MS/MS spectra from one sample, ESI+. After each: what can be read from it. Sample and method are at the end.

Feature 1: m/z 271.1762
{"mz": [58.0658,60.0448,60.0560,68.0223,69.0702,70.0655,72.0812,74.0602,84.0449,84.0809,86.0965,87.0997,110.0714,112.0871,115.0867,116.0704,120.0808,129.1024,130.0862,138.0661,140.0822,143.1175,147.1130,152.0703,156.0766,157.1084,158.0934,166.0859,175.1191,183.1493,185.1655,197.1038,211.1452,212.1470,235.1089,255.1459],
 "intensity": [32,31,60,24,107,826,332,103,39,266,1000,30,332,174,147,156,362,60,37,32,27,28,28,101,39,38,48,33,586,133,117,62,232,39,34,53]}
Best ion formula, uncertain: C12H23N4O3+. Eluted at 0.6 min.
Possible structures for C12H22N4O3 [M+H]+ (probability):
- CCCC=CC(=O)NC(CCCNC(=N)N)C(=O)O (in silico) (11%)
- none of these (89%)
Peak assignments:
- 69.0702 = C5H9+
- 70.0655 = C4H8N+
- 72.0812 = C4H10N+
- 74.0602 = C3H8NO+
- 84.0809 = C5H10N+
- 86.0965 = C5H12N+
- 110.0714 = C5H8N3+
- 112.0871 = C5H10N3+
- 115.0867 = C5H11N2O+
- 116.0704 = C5H10NO2+
- 120.0808 = C8H10N+
- 129.1024 = C6H13N2O+
- 152.0703 = C8H10NO2+
- 158.0934 = C6H12N3O2+
- 175.1191 = C6H15N4O2+
- 183.1493 = C10H19N2O+
- 185.1655 = C10H21N2O+
- 197.1038 = C8H13N4O2+
- 211.1452 = C11H19N2O2+
- 255.1459 = C11H19N4O3+

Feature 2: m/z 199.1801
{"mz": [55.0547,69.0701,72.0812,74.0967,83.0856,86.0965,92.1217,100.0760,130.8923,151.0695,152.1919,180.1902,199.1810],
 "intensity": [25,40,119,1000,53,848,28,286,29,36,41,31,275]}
Ion C11H23N2O+, likely [M+H]+ of C11H22N2O; structure open. Class: Organic carbonic acids and derivatives. Eluted at 1.3 min.
Possible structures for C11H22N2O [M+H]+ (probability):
- 3-cyclohexyl-1,1-diethylurea, CCN(CC)C(=O)NC1CCCCC1 (20%)
- none of these (80%)
Peak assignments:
- 69.0701 = C5H9+
- 72.0812 = C4H10N+
- 74.0967 = C4H12N+
- 83.0856 = C6H11+
- 86.0965 = C5H12N+
- 100.0760 = C5H10NO+
- 199.1810 = C11H23N2O+ precursor

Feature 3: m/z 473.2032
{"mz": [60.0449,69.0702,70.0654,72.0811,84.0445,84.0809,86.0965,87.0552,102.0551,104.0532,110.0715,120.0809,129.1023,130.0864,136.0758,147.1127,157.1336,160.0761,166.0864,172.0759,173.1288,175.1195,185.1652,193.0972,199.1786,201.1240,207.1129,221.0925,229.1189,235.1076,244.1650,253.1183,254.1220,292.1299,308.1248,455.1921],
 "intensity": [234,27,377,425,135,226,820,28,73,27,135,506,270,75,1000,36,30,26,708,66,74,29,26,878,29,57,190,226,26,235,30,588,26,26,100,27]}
Best ion formula, uncertain: C23H29N4O7+. This ion alone may not settle the call. Eluted at 2.6 min.
Peak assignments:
- 60.0449 = C2H6NO+
- 70.0654 = C4H8N+
- 72.0811 = C4H10N+
- 84.0445 = C4H6NO+
- 84.0809 = C5H10N+
- 86.0965 = C5H12N+
- 102.0551 = C4H8NO2+
- 110.0715 = C5H8N3+
- 120.0809 = C8H10N+
- 129.1023 = C6H13N2O+
- 130.0864 = C6H12NO2+
- 136.0758 = C8H10NO+
- 166.0864 = C9H12NO2+
- 172.0759 = C11H10NO+
- 173.1288 = C8H17N2O2+
- 193.0972 = C10H13N2O2+
- 201.1240 = C9H17N2O3+
- 207.1129 = C11H15N2O2+
- 221.0925 = C11H13N2O3+
- 235.1076 = C12H15N2O3+
- 253.1183 = C12H17N2O4+
- 308.1248 = C14H18N3O5+

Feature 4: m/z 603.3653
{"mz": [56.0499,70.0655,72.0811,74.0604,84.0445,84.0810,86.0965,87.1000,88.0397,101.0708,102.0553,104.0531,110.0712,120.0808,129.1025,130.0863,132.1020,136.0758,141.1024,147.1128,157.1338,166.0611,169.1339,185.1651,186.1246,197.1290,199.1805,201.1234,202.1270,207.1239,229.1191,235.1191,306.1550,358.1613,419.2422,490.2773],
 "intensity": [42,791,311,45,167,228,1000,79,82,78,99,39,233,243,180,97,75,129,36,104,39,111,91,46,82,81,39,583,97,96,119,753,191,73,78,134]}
Fragments with one fitting formula: 169.1339 C9H17N2O+, 147.1128 C6H15N2O2+, 136.0758 C8H10NO+, 132.1020 C6H14NO2+, 130.0863 C6H12NO2+, 129.1025 C6H13N2O+, 120.0808 C8H10N+, 110.0712 C5H8N3+, 102.0553 C4H8NO2+, 101.0708 C4H9N2O+, 88.0397 C3H6NO2+, 86.0965 C5H12N+, 84.0810 C5H10N+, 84.0445 C4H6NO+, 72.0811 C4H10N+, 70.0655 C4H8N+. Possible markers: 120.0808 (phenylalanine immonium), 110.0712 (histidine immonium), 86.0965 (leucine or isoleucine immonium). Eluted at 2.8 min.

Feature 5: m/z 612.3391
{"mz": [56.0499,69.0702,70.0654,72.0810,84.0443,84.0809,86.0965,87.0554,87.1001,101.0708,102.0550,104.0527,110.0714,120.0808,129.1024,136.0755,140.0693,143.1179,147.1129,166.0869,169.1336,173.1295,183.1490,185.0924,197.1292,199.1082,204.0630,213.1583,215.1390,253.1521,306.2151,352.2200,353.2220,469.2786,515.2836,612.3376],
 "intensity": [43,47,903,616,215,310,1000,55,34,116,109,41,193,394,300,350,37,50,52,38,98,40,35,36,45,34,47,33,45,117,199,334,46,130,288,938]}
[M+Na]+ of C30H47N5O7; a weak lead is CC(C)CC(N)C(=O)NC(C(=O)NC(C(=O)NC(Cc1ccc(O)cc1)C(=O)N1CCCC1C(=O)O)C(C)C)C(C)C or something close to it. This ion alone may not settle the call. Eluted at 3.0 min.
Peak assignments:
- 56.0499 = C3H6N+
- 69.0702 = C5H9+
- 70.0654 = C4H8N+
- 72.0810 = C4H10N+
- 84.0443 = C4H6NO+
- 84.0809 = C5H10N+
- 86.0965 = C5H12N+
- 87.0554 = C3H7N2O+
- 101.0708 = C4H9N2O+
- 102.0550 = C4H8NO2+
- 110.0714 = C5H8N3+
- 120.0808 = C8H10N+
- 129.1024 = C6H13N2O+
- 136.0755 = C8H10NO+
- 143.1179 = C7H15N2O+
- 147.1129 = C6H15N2O2+
- 169.1336 = C9H17N2O+
- 197.1292 = C10H17N2O2+
- 204.0630 = C9H11NNaO3+
- 215.1390 = C10H19N2O3+
- 253.1521 = C11H22N2NaO3+
- 469.2786 = C24H38N4NaO4+
- 515.2836 = C25H40N4NaO6+
- 612.3376 = C30H47N5NaO7+ precursor

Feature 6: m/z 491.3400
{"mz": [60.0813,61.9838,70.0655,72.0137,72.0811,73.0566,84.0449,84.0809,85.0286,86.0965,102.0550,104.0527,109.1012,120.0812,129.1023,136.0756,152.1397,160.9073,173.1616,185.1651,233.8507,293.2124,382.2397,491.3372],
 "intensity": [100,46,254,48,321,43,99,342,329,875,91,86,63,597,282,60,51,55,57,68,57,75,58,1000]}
Tentatively the lipid CAR 18:1;O4 (C25H47NO8, [M+H]+). The selected precursor is its M+1 isotope peak. Eluted at 3.7 min.

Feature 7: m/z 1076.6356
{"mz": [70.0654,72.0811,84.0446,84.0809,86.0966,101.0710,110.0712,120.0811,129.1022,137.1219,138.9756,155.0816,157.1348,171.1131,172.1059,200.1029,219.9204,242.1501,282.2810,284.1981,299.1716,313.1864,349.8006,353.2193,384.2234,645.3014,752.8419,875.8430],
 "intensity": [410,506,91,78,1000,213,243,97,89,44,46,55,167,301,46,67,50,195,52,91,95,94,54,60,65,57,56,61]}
Fragments with one fitting formula: 171.1131 C8H15N2O2+, 155.0816 C7H11N2O2+, 129.1022 C6H13N2O+, 120.0811 C8H10N+, 110.0712 C5H8N3+, 101.0710 C4H9N2O+, 86.0966 C5H12N+, 84.0809 C5H10N+, 84.0446 C4H6NO+, 72.0811 C4H10N+, 70.0654 C4H8N+. Possible markers: 110.0712 (histidine immonium), 86.0966 (leucine or isoleucine immonium), 70.0654 (proline immonium). Eluted at 3.9 min.

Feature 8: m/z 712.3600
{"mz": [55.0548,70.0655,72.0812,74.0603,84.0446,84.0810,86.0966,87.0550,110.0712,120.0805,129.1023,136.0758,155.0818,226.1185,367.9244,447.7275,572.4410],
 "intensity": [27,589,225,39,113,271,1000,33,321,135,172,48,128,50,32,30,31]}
Fragments with one fitting formula: 155.0818 C7H11N2O2+, 129.1023 C6H13N2O+, 120.0805 C8H10N+, 110.0712 C5H8N3+, 86.0966 C5H12N+, 84.0810 C5H10N+, 84.0446 C4H6NO+, 72.0812 C4H10N+, 70.0655 C4H8N+. Possible markers: 110.0712 (histidine immonium), 86.0966 (leucine or isoleucine immonium), 84.0810 (lysine or pipecolate immonium). Candidate ion formulas, none certain: C41H50N3O8+ (score 0.10, explains 92%). Eluted at 4.3 min.

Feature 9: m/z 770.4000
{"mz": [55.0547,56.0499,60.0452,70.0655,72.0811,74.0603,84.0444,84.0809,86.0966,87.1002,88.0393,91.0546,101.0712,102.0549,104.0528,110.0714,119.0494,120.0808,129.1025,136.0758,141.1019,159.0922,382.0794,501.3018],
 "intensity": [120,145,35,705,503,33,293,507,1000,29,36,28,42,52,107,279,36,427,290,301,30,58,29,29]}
Fragments with one fitting formula: 159.0922 C10H11N2+, 136.0758 C8H10NO+, 129.1025 C6H13N2O+, 120.0808 C8H10N+, 110.0714 C5H8N3+, 102.0549 C4H8NO2+, 86.0966 C5H12N+, 84.0809 C5H10N+, 84.0444 C4H6NO+, 72.0811 C4H10N+, 70.0655 C4H8N+, 56.0499 C3H6N+, 55.0547 C4H7+. Possible markers: 136.0758 (tyrosine immonium), 120.0808 (phenylalanine immonium), 110.0714 (histidine immonium). Eluted at 4.7 min.

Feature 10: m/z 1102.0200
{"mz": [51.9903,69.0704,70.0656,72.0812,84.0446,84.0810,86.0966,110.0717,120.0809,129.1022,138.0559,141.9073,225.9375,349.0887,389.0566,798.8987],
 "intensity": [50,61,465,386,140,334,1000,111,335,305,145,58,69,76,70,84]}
Fragments with one fitting formula: 129.1022 C6H13N2O+, 120.0809 C8H10N+, 86.0966 C5H12N+, 84.0810 C5H10N+, 84.0446 C4H6NO+, 72.0812 C4H10N+, 70.0656 C4H8N+, 69.0704 C5H9+. Possible markers: 120.0809 (phenylalanine immonium), 86.0966 (leucine or isoleucine immonium), 84.0810 (lysine or pipecolate immonium). Eluted at 5.2 min.

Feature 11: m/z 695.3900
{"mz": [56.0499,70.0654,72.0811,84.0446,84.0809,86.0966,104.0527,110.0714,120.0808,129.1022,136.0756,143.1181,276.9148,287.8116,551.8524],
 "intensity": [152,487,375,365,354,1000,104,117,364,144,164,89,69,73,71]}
Fragments with one fitting formula: 143.1181 C7H15N2O+, 136.0756 C8H10NO+, 129.1022 C6H13N2O+, 120.0808 C8H10N+, 110.0714 C5H8N3+, 86.0966 C5H12N+, 84.0809 C5H10N+, 84.0446 C4H6NO+, 72.0811 C4H10N+, 70.0654 C4H8N+, 56.0499 C3H6N+. Possible markers: 136.0756 (tyrosine immonium), 120.0808 (phenylalanine immonium), 86.0966 (leucine or isoleucine immonium). Candidate ion formulas, none certain: C39H55N2O9+ (score 0.11, explains 79%). Eluted at 5.3 min.

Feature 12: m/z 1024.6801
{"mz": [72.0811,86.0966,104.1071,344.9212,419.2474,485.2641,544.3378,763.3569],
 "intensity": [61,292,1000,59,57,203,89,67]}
Fragments with one fitting formula: 104.1071 C5H14NO+, 86.0966 C5H12N+, 72.0811 C4H10N+. Possible markers: 104.1071 (choline), 86.0966 (leucine or isoleucine immonium). Eluted at 6.4 min.

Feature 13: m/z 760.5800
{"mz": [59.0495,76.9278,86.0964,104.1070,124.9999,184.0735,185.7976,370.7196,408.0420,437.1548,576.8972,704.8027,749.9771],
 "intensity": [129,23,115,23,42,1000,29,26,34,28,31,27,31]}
Fragments with one fitting formula: 86.0964 C5H12N+, 59.0495 C3H7O+. Eluted at 8.7 min.

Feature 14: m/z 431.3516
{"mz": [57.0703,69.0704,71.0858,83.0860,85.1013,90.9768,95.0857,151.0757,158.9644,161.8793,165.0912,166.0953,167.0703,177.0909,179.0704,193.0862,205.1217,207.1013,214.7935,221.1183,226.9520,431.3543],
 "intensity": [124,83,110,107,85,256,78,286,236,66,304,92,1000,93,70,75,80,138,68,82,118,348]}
Best ion formula, uncertain: C28H47O3+. Eluted at 9.6 min.
Possible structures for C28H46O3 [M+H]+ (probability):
- CC(=CCC1=C(O)C(C)=C(C)C(=O)C1=O)CCCC(C)CCCC(C)CCCC(C)C (28%)
- CC1=C(C)C2=C(CCC(C)(CCCC(C)CCCC(C)CCCC(C)C)O2)C(=O)C1=O (16%)
- COC1=C(CC=C(C)CCCC(C)CCCC(C)CCCC(C)C)C(=O)C(C)=CC1=O (4%)
- none of these (52%)
Peak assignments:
- 57.0703 = C4H9+
- 69.0704 = C5H9+
- 71.0858 = C5H11+
- 83.0860 = C6H11+
- 85.1013 = C6H13+
- 95.0857 = C7H11+
- 151.0757 = C9H11O2+
- 165.0912 = C10H13O2+
- 167.0703 = C9H11O3+
- 177.0909 = C11H13O2+
- 179.0704 = C10H11O3+
- 193.0862 = C11H13O3+
- 205.1217 = C13H17O2+
- 207.1013 = C12H15O3+
- 221.1183 = C13H17O3+
- 431.3543 = C28H47O3+ precursor

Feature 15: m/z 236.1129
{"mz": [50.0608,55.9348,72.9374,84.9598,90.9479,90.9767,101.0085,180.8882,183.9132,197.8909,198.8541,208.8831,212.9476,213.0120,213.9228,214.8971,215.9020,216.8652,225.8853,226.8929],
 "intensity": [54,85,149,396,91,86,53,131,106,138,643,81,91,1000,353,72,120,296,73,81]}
Likely inorganic or metal-containing ion. Eluted at 11.9 min.

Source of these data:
Organism or sample type: Mus musculus
Mass spectrometer: Q Exactive
Study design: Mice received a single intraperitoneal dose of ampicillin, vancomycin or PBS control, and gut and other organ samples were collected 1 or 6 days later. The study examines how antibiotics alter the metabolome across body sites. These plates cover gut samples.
Sample: material: colon; extract: methanol-water (1:1); method: reverse phase C18, positive ESI, Q Exactive
Data set: ABX 3D Mouse Plates 1-16
Repository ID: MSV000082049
